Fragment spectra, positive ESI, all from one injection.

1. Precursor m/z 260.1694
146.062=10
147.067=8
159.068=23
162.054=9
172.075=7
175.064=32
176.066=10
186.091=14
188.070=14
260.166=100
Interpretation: Likely calcium adduct ion: CaC15H26N+. Eluted at 210 s.

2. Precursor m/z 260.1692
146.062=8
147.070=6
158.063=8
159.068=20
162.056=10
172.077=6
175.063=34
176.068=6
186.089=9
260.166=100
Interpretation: Likely calcium adduct ion: CaC15H26N+. Eluted at 212 s.

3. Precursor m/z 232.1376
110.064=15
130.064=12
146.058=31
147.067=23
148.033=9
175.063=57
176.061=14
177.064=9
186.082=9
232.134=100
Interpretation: Likely calcium adduct ion: CaC13H22N+. A better scan would help confirm this. Eluted at 212 s.

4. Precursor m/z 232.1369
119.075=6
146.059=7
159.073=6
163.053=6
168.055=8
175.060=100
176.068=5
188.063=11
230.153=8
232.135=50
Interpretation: The ion is C14H18NO2+. Much of the strong signal is not assigned to this ion. Eluted at 214 s.

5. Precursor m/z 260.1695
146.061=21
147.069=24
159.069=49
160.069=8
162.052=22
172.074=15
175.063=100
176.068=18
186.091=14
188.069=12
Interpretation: Likely calcium adduct ion: CaC15H26N+. Eluted at 218 s.

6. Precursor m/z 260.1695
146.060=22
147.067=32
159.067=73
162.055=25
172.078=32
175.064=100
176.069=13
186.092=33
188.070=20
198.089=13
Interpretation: Likely calcium adduct ion: CaC15H26N+. Eluted at 220 s.

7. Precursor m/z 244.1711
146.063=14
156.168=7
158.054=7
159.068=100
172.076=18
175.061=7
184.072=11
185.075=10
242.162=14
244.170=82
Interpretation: C16H22NO+; most likely C16H21NO as [M+H]+. No structure assigned. Eluted at 220 s.
Candidates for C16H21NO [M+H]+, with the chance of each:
- HHQ, CCCCCCCc1cc(=O)c2ccccc2[nH]1: 13%
- 2-(5-methylhexyl)-1H-quinolin-4-one, CC(C)CCCCc1cc(=O)c2ccccc2[nH]1: 5%
- 2-hexyl-3-methyl-1H-quinolin-4-one, CCCCCCc1[nH]c2ccccc2c(=O)c1C (in silico): 3%
- something else: 79%
Peak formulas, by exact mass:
- 172.076: C11H10NO+
- 244.170: C16H22NO+ (precursor)

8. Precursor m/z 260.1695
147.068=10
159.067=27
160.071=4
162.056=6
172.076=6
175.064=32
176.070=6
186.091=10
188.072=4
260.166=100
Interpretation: Likely calcium adduct ion: CaC15H26N+. Eluted at 222 s.

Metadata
Organism or sample type: Pseudomonas aeruginosa
Mass spectrometer: microTOF LC
Preparation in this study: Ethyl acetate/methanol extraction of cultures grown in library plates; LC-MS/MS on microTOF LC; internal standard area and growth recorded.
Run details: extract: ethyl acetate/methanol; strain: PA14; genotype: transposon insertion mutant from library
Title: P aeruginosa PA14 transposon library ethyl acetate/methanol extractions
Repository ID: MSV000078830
